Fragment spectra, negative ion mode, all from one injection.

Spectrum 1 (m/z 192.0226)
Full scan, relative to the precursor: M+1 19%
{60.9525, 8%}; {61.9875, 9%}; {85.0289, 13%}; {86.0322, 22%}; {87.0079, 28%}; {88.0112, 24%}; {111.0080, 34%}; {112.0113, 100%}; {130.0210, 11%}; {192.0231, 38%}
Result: Ion formula C6H7O7-; adduct and structure open. The selected precursor is its M+1 isotope peak. It comes off at 207 s. Energy setting: 57.

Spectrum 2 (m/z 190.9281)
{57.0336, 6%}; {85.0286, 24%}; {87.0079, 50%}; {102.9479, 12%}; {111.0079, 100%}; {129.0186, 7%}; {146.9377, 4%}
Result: Likely inorganic or metal-containing ion. A better scan would help confirm this. Estimated probability 0.78. The spectrum may be mixed. It comes off at 207 s. Energy setting: 57.

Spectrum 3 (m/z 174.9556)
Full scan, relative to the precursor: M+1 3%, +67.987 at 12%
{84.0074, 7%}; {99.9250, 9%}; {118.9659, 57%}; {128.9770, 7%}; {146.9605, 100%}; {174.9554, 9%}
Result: Reads as calcium adduct ion (CaC3H3O6-). Estimated probability 0.89. It comes off at 207 s. Energy setting: 57.

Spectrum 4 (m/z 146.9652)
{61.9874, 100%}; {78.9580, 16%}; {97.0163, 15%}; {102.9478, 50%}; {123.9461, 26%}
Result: Likely inorganic or metal-containing ion. Estimated probability 0.65. The spectrum may be mixed. It comes off at 208 s. Energy setting: 57.

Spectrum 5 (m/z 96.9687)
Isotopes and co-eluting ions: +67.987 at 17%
{78.9581, 100%} CClO2- (H2O lost); {96.9687, 11%} CH2ClO3- (precursor)
Result: Best ion formula, uncertain: CH2ClO3-. A better scan would help confirm this. Estimated probability 0.79. It comes off at 208 s. Energy setting: 57.

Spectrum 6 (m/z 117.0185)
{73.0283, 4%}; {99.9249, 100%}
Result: Ion formula C4H5O4-; adduct and structure open. The spectrum may be mixed. It comes off at 209 s. Energy setting: 57.

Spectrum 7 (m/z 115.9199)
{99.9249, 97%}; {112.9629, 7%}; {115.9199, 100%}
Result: Likely inorganic or metal-containing ion. A better scan would help confirm this. Estimated probability 0.78. The spectrum may be mixed. It comes off at 209 s. Energy setting: 57.

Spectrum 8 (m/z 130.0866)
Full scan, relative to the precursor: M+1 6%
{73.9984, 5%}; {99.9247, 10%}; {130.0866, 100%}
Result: Best ion formula, uncertain: C6H12NO2-. A better scan would help confirm this. It comes off at 209 s. Energy setting: 57.

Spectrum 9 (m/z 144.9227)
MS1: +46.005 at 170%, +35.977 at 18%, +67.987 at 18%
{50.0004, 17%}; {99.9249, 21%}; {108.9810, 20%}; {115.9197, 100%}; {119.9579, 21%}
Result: Likely inorganic or metal-containing ion. Estimated probability 0.65. It comes off at 209 s. Energy setting: 57.

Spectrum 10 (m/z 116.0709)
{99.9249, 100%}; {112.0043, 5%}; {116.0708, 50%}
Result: Best ion formula, uncertain: C5H10NO2-. A better scan would help confirm this. The spectrum may be mixed. It comes off at 210 s. Energy setting: 57.

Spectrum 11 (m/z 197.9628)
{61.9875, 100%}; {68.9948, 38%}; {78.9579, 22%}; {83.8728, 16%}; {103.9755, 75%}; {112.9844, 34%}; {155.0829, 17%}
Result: Reads as salt cluster ion (C2NO5F3Na-). Estimated probability 0.97. It comes off at 210 s. Energy setting: 57.

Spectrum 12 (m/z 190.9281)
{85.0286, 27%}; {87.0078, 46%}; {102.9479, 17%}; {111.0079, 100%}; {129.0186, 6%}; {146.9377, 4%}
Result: Likely inorganic or metal-containing ion. A better scan would help confirm this. Estimated probability 0.78. The spectrum may be mixed. It comes off at 211 s. Energy setting: 57.

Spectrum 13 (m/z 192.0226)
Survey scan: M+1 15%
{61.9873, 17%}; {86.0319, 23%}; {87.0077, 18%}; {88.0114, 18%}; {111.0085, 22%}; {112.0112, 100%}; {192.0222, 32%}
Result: Ion formula C6H7O7-; adduct and structure open. The selected precursor is its M+1 isotope peak. It comes off at 212 s. Energy setting: 57.

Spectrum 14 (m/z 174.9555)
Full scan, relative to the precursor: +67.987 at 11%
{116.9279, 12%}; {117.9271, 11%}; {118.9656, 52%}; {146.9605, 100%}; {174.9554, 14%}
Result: Likely inorganic or metal-containing ion. Estimated probability 0.65. It comes off at 212 s. Energy setting: 57.

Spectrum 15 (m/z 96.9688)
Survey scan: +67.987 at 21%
{78.9581, 100%} CClO2- (H2O lost); {96.9688, 11%} CH2ClO3- (precursor)
Result: Best ion formula, uncertain: CH2ClO3-. A better scan would help confirm this. Estimated probability 0.79. It comes off at 213 s. Energy setting: 57.

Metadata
Instrument: Thermo Q Exactive HF hybrid Orbitrap
Run details: dose: 20 µM; run type: medium control; treatment: Moclobemide; material: bacterial growth medium; medium: Brain Heart Infusion
Dataset: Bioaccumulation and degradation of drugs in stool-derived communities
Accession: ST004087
